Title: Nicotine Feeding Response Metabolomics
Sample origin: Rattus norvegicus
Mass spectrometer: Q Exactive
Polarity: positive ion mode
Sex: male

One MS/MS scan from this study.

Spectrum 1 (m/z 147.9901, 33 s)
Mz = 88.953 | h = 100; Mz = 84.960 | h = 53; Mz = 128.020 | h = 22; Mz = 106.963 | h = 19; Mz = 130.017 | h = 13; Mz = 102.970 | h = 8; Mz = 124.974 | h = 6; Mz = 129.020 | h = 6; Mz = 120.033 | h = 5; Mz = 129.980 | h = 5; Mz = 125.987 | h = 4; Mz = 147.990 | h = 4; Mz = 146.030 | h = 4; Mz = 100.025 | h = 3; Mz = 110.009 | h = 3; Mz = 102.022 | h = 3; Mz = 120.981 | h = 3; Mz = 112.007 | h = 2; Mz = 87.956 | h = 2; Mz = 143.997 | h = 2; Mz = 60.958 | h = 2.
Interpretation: Reads as inorganic or metal-containing ion. This scan alone may not settle the call. (p = 0.78)
